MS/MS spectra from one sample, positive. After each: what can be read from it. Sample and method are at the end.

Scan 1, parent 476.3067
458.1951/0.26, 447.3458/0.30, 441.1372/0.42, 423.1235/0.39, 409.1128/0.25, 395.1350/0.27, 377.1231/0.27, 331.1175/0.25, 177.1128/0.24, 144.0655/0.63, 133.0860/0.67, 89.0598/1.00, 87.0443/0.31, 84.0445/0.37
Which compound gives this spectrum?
Tentative composition C20H46NO11+. Estimated probability 0.74. Retention time: 3.7 min.
Fragment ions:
- m/z 177.1128 C8H17O4+
- m/z 133.0860 C6H13O3+
- m/z 89.0598 C4H9O2+
- m/z 87.0443 C4H7O2+

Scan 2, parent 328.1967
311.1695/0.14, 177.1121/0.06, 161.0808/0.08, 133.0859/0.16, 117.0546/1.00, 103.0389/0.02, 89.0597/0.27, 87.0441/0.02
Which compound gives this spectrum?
[M+NH4]+ of C13H26O8, probably COC(=O)COCCOCCOCCOCCOCCO. Class: Carboxylic acids and derivatives. Estimated probability 0.73. Retention time: 3.7 min.
Fragment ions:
- m/z 311.1695 C13H27O8+ loss of NH3
- m/z 177.1121 C8H17O4+ loss of C5H13NO4
- m/z 161.0808 C7H13O4+ loss of C6H17NO4
- m/z 133.0859 C6H13O3+ loss of C7H17NO5
- m/z 117.0546 C5H9O3+
- m/z 89.0597 C4H9O2+
Candidates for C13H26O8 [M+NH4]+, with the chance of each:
- COC(=O)COCCOCCOCCOCCOCCO: 0.73
- none of these: 0.27

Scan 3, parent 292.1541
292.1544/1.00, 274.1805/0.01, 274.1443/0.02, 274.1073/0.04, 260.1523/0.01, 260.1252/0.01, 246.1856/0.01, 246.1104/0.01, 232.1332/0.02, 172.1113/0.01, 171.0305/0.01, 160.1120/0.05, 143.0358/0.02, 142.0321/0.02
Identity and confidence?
Tentative composition C16H22NO4+. This scan alone may not settle the call. Estimated probability 0.78. Retention time: 3.8 min.
Fragment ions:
- m/z 292.1544 C16H22NO4+ precursor
- m/z 274.1443 C16H20NO3+ loss of H2O
- m/z 232.1332 C14H18NO2+ loss of C2H4O2
- m/z 172.1113 C12H14N+ loss of C4H8O4
- m/z 160.1120 C11H14N+ loss of C5H8O4
- m/z 143.0358 C9H5NO+•

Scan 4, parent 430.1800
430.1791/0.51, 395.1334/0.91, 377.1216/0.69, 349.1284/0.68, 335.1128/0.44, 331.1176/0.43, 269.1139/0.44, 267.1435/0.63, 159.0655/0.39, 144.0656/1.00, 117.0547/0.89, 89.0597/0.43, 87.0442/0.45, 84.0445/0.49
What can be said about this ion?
Fragments with one fitting formula: 159.0655 C7H11O4+, 144.0656 C6H10NO3+, 117.0547 C5H9O3+, 89.0597 C4H9O2+, 87.0442 C4H7O2+, 84.0445 C4H6NO+. Retention time: 3.8 min.

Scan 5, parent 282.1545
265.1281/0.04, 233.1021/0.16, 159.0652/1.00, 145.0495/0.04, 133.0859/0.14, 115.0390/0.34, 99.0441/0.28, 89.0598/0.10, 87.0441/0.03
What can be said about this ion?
Ion formula C11H24NO7+; adduct and structure open. Retention time: 3.8 min.

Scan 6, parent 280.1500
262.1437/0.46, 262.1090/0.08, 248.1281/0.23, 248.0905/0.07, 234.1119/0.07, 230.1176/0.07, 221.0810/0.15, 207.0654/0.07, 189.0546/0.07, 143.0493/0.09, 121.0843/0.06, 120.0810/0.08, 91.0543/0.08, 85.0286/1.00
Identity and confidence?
Fragments with one fitting formula: 120.0810 C8H10N+, 85.0286 C4H5O2+. Retention time: 3.8 min.

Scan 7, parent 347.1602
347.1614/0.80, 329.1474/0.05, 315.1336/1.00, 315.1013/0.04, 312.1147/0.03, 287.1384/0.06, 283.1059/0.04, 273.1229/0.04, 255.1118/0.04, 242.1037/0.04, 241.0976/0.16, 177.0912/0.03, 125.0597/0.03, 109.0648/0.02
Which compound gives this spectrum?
Tentatively COc1cc(-c2nc3c(n2O)C(=O)CC(C)(C)C3)cc(OC)c1OC or a related isomer (C18H22N2O5, [M+H]+). Estimated probability 0.50. Retention time: 3.8 min.
Fragment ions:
- m/z 347.1614 C18H23N2O5+ precursor
- m/z 315.1336 C17H19N2O4+ loss of CH4O
- m/z 287.1384 C16H19N2O3+ loss of C2H4O2
- m/z 241.0976 C14H13N2O2+ loss of C4H10O3

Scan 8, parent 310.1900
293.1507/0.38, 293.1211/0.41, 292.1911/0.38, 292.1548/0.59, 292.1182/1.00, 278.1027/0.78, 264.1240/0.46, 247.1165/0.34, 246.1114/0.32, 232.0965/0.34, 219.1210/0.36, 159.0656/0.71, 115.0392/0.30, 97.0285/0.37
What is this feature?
Fragments with one fitting formula: 97.0285 C5H5O2+. Retention time: 3.8 min.

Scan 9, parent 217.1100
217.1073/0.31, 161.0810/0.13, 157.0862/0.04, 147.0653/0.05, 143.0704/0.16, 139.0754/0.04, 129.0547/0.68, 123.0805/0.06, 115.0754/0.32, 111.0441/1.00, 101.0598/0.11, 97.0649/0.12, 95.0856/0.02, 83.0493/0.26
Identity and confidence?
Ion C10H17O5+, likely [M+H]+ of C10H16O5; structure open. Estimated probability 0.72. Retention time: 3.8 min.
Fragment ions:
- m/z 217.1073 C10H17O5+ precursor
- m/z 161.0810 C7H13O4+ loss of C3H4O
- m/z 157.0862 C8H13O3+ loss of C2H4O2
- m/z 147.0653 C6H11O4+ loss of C4H6O
- m/z 143.0704 C7H11O3+ loss of C3H6O2
- m/z 129.0547 C6H9O3+ loss of C4H8O2
- m/z 123.0805 C8H11O+ loss of C2H6O4
- m/z 115.0754 C6H11O2+ loss of C4H6O3
- m/z 111.0441 C6H7O2+ loss of C4H10O3
- m/z 101.0598 C5H9O2+ loss of C5H8O3
- m/z 97.0649 C6H9O+ loss of C4H8O4
- m/z 83.0493 C5H7O+ loss of C5H10O4

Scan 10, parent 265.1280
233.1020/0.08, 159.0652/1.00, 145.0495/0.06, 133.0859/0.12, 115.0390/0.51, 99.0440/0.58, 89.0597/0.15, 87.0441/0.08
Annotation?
Tentatively COC(=O)CCC(=O)OCCOCCOCCO (C11H20O7, [M+H]+). Class: Carboxylic acids and derivatives. Estimated probability 0.55. Retention time: 3.8 min.
Fragment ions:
- m/z 233.1020 C10H17O6+ loss of CH4O
- m/z 159.0652 C7H11O4+ loss of C4H10O3
- m/z 145.0495 C6H9O4+ loss of C5H12O3
- m/z 133.0859 C6H13O3+ loss of C5H8O4
- m/z 115.0390 C5H7O3+ loss of C6H14O4
- m/z 99.0440 C5H7O2+ loss of C6H14O5
- m/z 89.0597 C4H9O2+ loss of C7H12O5
- m/z 87.0441 C4H7O2+ loss of C7H14O5
Candidates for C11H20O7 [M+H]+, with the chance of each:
- COC(=O)CCC(=O)OCCOCCOCCO: 0.55
- 5-[2-[2-(2-hydroxyethoxy)ethoxy]ethoxy]-5-oxopentanoic acid, O=C(O)CCCC(=O)OCCOCCOCCO: 0.06
- none of these: 0.39

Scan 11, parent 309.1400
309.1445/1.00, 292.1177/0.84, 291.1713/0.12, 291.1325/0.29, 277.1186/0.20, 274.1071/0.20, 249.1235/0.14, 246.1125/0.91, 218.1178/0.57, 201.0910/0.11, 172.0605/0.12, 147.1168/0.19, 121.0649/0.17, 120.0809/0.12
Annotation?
Likely calcium adduct ion: CaC10H27N3O3S+. Estimated probability 0.59. Retention time: 3.8 min.

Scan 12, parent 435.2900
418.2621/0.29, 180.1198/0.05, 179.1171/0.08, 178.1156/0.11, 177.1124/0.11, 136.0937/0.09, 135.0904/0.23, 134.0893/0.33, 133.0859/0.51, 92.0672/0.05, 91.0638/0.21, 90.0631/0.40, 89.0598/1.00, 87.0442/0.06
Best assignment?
Fragments with one fitting formula: 133.0859 C6H13O3+, 89.0598 C4H9O2+, 87.0442 C4H7O2+. Retention time: 3.8 min.

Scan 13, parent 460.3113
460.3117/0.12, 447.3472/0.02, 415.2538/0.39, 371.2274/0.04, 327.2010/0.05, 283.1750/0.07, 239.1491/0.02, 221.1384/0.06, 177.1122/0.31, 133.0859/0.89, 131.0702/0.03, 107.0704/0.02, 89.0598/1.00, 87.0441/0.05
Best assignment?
Tentatively PEG-10EO, CCOCCOCCOCCOCCOCCOCCOCCOCCOCCO (C20H42O10, [M+NH4]+). Class: Organooxygen compounds. Estimated probability 0.54. Retention time: 3.8 min.
Fragment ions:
- m/z 460.3117 C20H46NO10+ precursor
- m/z 415.2538 C18H39O10+ loss of C2H7N
- m/z 327.2010 C14H31O8+ loss of C6H15NO2
- m/z 283.1750 C12H27O7+ loss of C8H19NO3
- m/z 221.1384 C10H21O5+
- m/z 177.1122 C8H17O4+
- m/z 133.0859 C6H13O3+
- m/z 89.0598 C4H9O2+
- m/z 87.0441 C4H7O2+
Candidates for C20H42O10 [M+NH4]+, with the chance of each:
- PEG-10EO, CCOCCOCCOCCOCCOCCOCCOCCOCCOCCO: 0.54
- none of these: 0.46

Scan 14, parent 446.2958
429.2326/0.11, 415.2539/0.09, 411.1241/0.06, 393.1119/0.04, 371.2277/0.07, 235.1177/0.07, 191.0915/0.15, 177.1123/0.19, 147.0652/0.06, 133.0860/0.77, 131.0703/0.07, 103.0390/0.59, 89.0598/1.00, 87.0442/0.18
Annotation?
Ion C19H44NO10+, likely [M+NH4]+ of C19H40O10; structure open. Estimated probability 0.82. Retention time: 3.8 min.
Fragment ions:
- m/z 415.2539 C18H39O10+ loss of CH5N
- m/z 371.2277 C16H35O9+ loss of C3H9NO
- m/z 235.1177 C10H19O6+
- m/z 191.0915 C8H15O5+
- m/z 177.1123 C8H17O4+
- m/z 147.0652 C6H11O4+
- m/z 133.0860 C6H13O3+
- m/z 131.0703 C6H11O3+
- m/z 103.0390 C4H7O3+
- m/z 89.0598 C4H9O2+
- m/z 87.0442 C4H7O2+
Candidates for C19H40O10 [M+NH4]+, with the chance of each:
- nonaethylene glycol monomethyl ether, COCCOCCOCCOCCOCCOCCOCCOCCOCCO: 0.46
- none of these: 0.54

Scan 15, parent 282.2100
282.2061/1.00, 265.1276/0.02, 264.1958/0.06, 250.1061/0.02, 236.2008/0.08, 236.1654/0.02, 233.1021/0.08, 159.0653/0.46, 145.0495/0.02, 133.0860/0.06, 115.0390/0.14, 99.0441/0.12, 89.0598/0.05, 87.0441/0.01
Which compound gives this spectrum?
Not annotated. Retention time: 3.9 min.

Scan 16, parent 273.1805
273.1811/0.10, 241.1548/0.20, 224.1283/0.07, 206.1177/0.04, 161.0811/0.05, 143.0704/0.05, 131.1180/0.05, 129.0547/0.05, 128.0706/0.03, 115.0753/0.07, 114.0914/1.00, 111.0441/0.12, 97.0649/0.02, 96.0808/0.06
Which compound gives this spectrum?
Ion C13H25N2O4+, likely [M+H]+ of C13H24N2O4; structure open. Estimated probability 0.99. Retention time: 3.9 min.
Fragment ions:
- m/z 273.1811 C13H25N2O4+ precursor
- m/z 241.1548 C12H21N2O3+ loss of CH4O
- m/z 224.1283 C12H18NO3+ loss of CH7NO
- m/z 206.1177 C12H16NO2+ loss of CH9NO2
- m/z 161.0811 C7H13O4+ loss of C6H12N2
- m/z 143.0704 C7H11O3+ loss of C6H14N2O
- m/z 131.1180 C6H15N2O+ loss of C7H10O3
- m/z 129.0547 C6H9O3+ loss of C7H16N2O
- m/z 115.0753 C6H11O2+ loss of C7H14N2O2
- m/z 114.0914 C6H12NO+ loss of C7H13NO3
- m/z 111.0441 C6H7O2+ loss of C7H18N2O2
- m/z 96.0808 C6H10N+ loss of C7H15NO4
Candidates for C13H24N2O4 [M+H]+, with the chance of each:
- NC(=O)CCCCCNC(=O)CCCCCC(=O)O (in silico): 0.07
- COC(=O)CCCCC(=O)NCCCCCC(N)=O (in silico): 0.05
- none of these: 0.88

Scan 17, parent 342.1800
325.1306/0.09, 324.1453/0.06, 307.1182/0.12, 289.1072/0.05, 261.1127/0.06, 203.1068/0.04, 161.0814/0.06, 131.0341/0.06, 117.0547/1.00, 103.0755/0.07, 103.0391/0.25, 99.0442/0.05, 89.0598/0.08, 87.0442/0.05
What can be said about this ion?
Fragments with one fitting formula: 131.0341 C5H7O4+, 117.0547 C5H9O3+, 103.0755 C5H11O2+, 103.0391 C4H7O3+, 89.0598 C4H9O2+, 87.0442 C4H7O2+. Retention time: 3.9 min.

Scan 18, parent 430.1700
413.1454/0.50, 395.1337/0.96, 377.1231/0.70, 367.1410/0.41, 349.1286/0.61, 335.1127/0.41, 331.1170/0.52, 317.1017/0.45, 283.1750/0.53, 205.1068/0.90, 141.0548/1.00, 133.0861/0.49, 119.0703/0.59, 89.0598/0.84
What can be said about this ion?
Tentative composition C19H28NO10+. Estimated probability 0.76. Retention time: 3.9 min.
Fragment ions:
- m/z 413.1454 C19H25O10+ loss of NH3
- m/z 395.1337 C19H23O9+ loss of H2O + NH3
- m/z 377.1231 C19H21O8+ loss of 2 H2O + NH3
- m/z 349.1286 C18H21O7+ loss of CH7NO3
- m/z 335.1127 C17H19O7+ loss of C2H9NO3
- m/z 331.1170 C18H19O6+ loss of CH9NO4
- m/z 317.1017 C17H17O6+ loss of C2H11NO4
- m/z 205.1068 C9H17O5+
- m/z 141.0548 C7H9O3+
- m/z 133.0861 C6H13O3+
- m/z 119.0703 C5H11O3+
- m/z 89.0598 C4H9O2+

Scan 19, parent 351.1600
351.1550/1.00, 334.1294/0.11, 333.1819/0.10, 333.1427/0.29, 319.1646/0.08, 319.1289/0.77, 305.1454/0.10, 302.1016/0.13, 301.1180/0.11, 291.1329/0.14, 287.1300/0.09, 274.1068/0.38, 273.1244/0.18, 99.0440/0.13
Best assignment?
Fragments with one fitting formula: 99.0440 C5H7O2+. Retention time: 3.9 min.

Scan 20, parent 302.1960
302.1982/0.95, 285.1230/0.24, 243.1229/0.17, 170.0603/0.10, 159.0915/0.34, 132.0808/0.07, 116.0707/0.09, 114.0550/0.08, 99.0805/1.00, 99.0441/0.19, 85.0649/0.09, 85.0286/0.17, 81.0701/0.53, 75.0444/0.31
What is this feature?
Neutral losses: C3H9N to 243.1229. Fragments with one fitting formula: 159.0915 C10H11N2+, 116.0707 C5H10NO2+, 114.0550 C5H8NO2+, 99.0805 C6H11O+, 99.0441 C5H7O2+, 85.0649 C5H9O+, 85.0286 C4H5O2+, 81.0701 C6H9+, 75.0444 C3H7O2+. Retention time: 3.9 min.

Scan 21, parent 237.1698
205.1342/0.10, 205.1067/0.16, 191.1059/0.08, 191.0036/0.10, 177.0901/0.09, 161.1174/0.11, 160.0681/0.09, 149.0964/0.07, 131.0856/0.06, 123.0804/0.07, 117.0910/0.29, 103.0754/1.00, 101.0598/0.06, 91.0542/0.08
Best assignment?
Formula candidates: C11H25O5+ 0.21. Fragments with one fitting formula: 161.1174 C8H17O3+, 117.0910 C6H13O2+, 103.0754 C5H11O2+. Retention time: 3.9 min.

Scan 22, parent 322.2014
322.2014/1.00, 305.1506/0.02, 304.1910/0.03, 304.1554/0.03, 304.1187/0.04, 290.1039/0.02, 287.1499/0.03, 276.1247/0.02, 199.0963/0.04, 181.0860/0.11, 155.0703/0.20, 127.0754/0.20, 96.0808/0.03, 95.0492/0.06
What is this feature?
Tentative composition C18H28NO4+. Estimated probability 0.56. Retention time: 3.9 min.
Fragment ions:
- m/z 322.2014 C18H28NO4+ precursor
- m/z 304.1910 C18H26NO3+ loss of H2O
- m/z 199.0963 C10H15O4+ loss of C8H13N
- m/z 181.0860 C10H13O3+ loss of C8H15NO
- m/z 155.0703 C8H11O3+ loss of C10H17NO
- m/z 127.0754 C7H11O2+ loss of C11H17NO2
- m/z 96.0808 C6H10N+
- m/z 95.0492 C6H7O+

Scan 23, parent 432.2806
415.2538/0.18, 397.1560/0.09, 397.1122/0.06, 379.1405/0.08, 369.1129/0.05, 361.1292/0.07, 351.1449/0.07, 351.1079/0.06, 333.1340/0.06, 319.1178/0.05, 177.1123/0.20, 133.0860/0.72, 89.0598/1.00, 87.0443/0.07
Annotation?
Neutral losses: NH3 to 415.2538. Fragments with one fitting formula: 133.0860 C6H13O3+, 89.0598 C4H9O2+, 87.0443 C4H7O2+. Retention time: 3.9 min.

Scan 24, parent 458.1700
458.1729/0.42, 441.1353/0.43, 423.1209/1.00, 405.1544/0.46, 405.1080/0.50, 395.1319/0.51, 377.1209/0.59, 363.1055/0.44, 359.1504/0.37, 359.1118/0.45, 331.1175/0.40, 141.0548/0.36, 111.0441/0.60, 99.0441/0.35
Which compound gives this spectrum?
Fragments with one fitting formula: 141.0548 C7H9O3+, 111.0441 C6H7O2+, 99.0441 C5H7O2+. Retention time: 4.0 min.

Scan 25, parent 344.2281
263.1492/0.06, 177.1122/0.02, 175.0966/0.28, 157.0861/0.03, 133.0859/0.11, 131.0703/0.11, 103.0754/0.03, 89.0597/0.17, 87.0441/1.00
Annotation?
Tentatively heptaethylene glycol, OCCOCCOCCOCCOCCOCCOCCO (C14H30O8, [M+NH4]+). Estimated probability 0.67. Retention time: 4.0 min.
Fragment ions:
- m/z 263.1492 C12H23O6+ loss of C2H11NO2
- m/z 175.0966 C8H15O4+ loss of C6H19NO4
- m/z 133.0859 C6H13O3+
- m/z 131.0703 C6H11O3+
- m/z 89.0597 C4H9O2+
- m/z 87.0441 C4H7O2+
Candidates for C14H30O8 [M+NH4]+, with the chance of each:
- heptaethylene glycol, OCCOCCOCCOCCOCCOCCOCCO: 0.67
- none of these: 0.33

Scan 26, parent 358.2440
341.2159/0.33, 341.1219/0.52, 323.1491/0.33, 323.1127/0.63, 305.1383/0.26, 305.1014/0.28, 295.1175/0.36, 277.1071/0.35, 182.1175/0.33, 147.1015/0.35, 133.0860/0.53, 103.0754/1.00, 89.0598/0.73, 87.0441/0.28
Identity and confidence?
Ion formula C15H36NO8+; adduct and structure open. Retention time: 4.0 min.

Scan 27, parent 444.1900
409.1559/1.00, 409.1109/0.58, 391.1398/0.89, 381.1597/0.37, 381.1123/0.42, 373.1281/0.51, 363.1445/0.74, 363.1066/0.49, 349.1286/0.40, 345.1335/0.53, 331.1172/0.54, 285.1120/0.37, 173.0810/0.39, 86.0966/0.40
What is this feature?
Fragments with one fitting formula: 86.0966 C5H12N+. Retention time: 4.0 min.

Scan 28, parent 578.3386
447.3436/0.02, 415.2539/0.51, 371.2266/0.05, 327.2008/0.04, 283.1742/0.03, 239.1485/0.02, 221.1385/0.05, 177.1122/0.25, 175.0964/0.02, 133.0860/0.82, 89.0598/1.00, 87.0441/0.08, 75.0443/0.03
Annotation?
Tentative composition C24H52NO14+. Estimated probability 0.85. Retention time: 4.0 min.
Fragment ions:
- m/z 415.2539 C18H39O10+ loss of C6H13NO4
- m/z 371.2266 C16H35O9+
- m/z 327.2008 C14H31O8+
- m/z 221.1385 C10H21O5+
- m/z 177.1122 C8H17O4+
- m/z 133.0860 C6H13O3+
- m/z 89.0598 C4H9O2+
- m/z 87.0441 C4H7O2+

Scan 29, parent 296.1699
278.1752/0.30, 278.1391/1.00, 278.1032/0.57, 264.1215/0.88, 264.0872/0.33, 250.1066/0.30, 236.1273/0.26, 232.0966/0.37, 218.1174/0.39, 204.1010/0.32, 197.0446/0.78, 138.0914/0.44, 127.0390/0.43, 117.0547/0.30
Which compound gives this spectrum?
Fragments with one fitting formula: 117.0547 C5H9O3+. Retention time: 4.0 min.

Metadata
Source given for the study: environmental samples
MS platform: Q Exactive
Setting: coral reef, Moorea
Material: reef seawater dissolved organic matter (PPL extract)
Extract: solid-phase extraction (PPL)
Dataset: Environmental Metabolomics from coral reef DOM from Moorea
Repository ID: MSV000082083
